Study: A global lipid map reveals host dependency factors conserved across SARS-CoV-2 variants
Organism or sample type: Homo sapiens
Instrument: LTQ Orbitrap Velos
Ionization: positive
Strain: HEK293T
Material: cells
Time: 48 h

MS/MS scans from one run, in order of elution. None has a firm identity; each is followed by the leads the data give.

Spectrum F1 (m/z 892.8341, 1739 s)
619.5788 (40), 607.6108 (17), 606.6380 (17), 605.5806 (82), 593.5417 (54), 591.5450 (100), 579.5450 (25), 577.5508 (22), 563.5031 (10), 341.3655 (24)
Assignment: Ion formula C56H110NO6+; adduct and structure open.

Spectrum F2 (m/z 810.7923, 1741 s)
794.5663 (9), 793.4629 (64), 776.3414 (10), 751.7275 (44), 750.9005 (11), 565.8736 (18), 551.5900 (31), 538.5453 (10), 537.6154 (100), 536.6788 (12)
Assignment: Best ion formula, uncertain: C51H104NO5+. A better scan would help confirm this.

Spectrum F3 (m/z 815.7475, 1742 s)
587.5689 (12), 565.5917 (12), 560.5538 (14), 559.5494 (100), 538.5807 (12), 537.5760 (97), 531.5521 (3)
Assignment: Best ion formula, uncertain: C51H100NaO5+. This ion alone may not settle the call.

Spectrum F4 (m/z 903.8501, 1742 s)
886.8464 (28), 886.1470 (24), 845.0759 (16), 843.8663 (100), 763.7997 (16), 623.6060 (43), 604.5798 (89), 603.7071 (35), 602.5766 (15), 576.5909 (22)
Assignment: Best ion formula, uncertain: C57H111N2O5+. This ion alone may not settle the call. (p = 0.56).
Annotated peaks: 886.8464 C57H110N2O4+•; 602.5766 C39H74N2O2+•

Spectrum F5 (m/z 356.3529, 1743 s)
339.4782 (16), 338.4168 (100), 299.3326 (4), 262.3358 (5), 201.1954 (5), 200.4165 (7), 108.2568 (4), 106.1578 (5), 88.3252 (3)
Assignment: Ion formula C22H46NO2+; adduct and structure open. Much of the strong signal is not assigned to this ion.

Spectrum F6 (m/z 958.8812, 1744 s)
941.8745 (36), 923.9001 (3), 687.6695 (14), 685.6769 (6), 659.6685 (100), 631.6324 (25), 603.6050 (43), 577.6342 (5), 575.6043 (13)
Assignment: Ion formula C61H116NO6+; adduct and structure open. A better scan would help confirm this.

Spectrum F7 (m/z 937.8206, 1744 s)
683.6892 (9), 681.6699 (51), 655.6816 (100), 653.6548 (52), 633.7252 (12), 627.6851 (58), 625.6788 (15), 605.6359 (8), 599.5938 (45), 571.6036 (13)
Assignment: Ion formula C59H110NaO6+; adduct and structure open. A better scan would help confirm this.

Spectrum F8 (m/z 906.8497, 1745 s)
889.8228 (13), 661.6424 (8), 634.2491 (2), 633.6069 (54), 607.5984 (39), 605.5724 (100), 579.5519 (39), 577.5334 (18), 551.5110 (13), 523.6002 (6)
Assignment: Ion formula C57H112NO6+; adduct and structure open.

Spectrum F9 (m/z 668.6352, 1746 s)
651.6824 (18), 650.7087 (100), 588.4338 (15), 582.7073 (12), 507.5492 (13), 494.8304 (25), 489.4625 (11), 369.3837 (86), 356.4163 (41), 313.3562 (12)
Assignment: Best ion formula, uncertain: C45H82NO2+. A better scan would help confirm this.

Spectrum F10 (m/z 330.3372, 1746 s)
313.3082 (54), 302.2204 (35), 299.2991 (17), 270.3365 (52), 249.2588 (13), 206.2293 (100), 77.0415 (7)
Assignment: Likely formula C20H40O2 ([M+NH4]+, ion C20H44NO2+). Much of the strong signal is not assigned to this ion.

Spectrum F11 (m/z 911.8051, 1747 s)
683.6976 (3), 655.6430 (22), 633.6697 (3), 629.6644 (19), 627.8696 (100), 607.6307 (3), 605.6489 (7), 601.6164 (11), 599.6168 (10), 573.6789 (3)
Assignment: Best ion formula, uncertain: C57H108NaO6+. A better scan would help confirm this.

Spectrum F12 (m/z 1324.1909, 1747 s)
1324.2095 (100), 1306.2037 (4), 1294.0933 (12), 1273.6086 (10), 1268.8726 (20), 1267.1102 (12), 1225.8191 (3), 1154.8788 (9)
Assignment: Ion formula C90H156NaO4+; adduct and structure open. This ion alone may not settle the call.

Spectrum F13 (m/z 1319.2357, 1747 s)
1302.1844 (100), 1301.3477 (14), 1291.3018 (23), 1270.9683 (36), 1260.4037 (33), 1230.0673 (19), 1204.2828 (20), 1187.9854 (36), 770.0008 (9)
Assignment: Ion formula C90H160NO4+; adduct and structure open. This ion alone may not settle the call. Much of the strong signal is not assigned to this ion.

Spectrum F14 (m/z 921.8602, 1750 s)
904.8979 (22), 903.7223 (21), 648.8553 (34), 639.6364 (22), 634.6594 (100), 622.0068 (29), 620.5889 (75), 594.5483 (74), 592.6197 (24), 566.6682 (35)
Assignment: Best ion formula, uncertain: C57H113N2O6+. This ion alone may not settle the call.

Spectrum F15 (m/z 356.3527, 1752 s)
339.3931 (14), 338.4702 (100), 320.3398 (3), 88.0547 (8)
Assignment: Ion formula C22H46NO2+; adduct and structure open. Much of the strong signal is not assigned to this ion.

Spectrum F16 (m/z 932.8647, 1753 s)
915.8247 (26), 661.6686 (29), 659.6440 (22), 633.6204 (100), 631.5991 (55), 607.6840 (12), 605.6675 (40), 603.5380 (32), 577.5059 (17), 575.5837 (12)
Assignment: Best ion formula, uncertain: C59H114NO6+.

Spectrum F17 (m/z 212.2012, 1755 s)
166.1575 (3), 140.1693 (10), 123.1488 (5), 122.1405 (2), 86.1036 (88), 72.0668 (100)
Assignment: Best ion formula, uncertain: C13H26NO+. Much of the strong signal is not assigned to this ion.

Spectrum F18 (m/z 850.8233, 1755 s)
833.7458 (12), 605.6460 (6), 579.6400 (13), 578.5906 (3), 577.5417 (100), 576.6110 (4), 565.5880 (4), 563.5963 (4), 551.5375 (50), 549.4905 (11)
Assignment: Best ion formula, uncertain: C54H108NO5+. Likely class: Glycerolipids. (p = 0.89)

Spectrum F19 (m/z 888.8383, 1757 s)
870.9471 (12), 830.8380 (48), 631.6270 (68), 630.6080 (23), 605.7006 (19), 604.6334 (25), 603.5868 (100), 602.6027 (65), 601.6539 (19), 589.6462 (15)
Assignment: Best ion formula, uncertain: C57H110NO5+.

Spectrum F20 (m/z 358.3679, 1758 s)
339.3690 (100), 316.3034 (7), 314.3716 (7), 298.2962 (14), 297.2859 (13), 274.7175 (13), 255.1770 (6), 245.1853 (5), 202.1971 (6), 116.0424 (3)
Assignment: Best ion formula, uncertain: C22H48NO2+.

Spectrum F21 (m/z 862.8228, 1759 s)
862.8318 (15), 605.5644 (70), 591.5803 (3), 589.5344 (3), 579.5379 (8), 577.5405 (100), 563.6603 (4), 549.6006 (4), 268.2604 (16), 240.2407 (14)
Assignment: Best ion formula, uncertain: C55H108NO5+. A better scan would help confirm this.

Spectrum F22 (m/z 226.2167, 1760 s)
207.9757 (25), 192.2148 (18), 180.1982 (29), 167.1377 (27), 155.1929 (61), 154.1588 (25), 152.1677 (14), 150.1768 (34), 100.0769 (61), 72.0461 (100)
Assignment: Best ion formula, uncertain: C14H28NO+. A better scan would help confirm this. Much of the strong signal is not assigned to this ion.

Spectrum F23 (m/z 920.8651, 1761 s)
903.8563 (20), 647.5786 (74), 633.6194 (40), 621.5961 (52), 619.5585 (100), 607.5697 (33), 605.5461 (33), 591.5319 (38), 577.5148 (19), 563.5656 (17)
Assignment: Ion formula C58H114NO6+; adduct and structure open.

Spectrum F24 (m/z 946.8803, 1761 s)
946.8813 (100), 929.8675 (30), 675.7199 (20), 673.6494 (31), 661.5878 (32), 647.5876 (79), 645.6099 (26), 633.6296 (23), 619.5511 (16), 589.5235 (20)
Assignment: Ion formula C60H116NO6+; adduct and structure open.

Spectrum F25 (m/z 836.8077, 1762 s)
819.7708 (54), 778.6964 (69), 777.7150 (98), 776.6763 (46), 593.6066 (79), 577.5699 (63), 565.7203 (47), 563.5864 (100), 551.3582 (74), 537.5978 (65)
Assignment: Best ion formula, uncertain: C53H106NO5+. A better scan would help confirm this.

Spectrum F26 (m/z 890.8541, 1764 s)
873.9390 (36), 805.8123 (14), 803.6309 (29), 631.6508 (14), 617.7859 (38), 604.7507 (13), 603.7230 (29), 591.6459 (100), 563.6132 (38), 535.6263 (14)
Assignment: Best ion formula, uncertain: C57H112NO5+.

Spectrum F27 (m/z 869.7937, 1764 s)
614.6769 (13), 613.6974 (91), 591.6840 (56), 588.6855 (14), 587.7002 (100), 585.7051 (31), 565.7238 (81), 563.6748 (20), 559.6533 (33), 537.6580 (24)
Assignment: Best ion formula, uncertain: C55H106NaO5+. This ion alone may not settle the call.

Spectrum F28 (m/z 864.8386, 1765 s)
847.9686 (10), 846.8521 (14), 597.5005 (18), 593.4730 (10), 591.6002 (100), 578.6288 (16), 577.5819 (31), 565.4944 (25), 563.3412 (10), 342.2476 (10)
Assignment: Best ion formula, uncertain: C55H110NO5+. A better scan would help confirm this.

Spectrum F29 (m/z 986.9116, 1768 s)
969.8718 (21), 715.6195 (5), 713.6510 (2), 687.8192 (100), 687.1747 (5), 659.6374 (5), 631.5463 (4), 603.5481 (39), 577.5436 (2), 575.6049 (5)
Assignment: Best ion formula, uncertain: C63H120NO6+.

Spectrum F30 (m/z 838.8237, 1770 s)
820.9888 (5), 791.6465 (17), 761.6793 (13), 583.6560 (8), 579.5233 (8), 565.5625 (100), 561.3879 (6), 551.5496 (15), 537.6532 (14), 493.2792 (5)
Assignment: Best ion formula, uncertain: C53H108NO5+. A better scan would help confirm this.

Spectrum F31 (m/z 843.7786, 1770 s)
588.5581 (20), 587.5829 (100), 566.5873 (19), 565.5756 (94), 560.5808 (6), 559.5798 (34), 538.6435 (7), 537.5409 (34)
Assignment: Best ion formula, uncertain: C53H104NaO5+. This ion alone may not settle the call.

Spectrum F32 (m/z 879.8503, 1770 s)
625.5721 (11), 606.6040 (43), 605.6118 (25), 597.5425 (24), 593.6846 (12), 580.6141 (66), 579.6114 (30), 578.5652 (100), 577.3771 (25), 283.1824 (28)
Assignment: Best ion formula, uncertain: C55H111N2O5+. This ion alone may not settle the call.

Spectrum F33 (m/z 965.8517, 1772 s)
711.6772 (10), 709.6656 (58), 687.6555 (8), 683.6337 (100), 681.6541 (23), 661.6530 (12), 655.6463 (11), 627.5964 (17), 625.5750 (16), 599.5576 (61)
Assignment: Best ion formula, uncertain: C61H114NaO6+. A better scan would help confirm this.

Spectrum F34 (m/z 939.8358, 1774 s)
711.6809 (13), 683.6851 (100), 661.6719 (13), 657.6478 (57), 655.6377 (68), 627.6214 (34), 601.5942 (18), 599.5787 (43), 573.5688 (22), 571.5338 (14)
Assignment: Best ion formula, uncertain: C59H112NaO6+. A better scan would help confirm this.
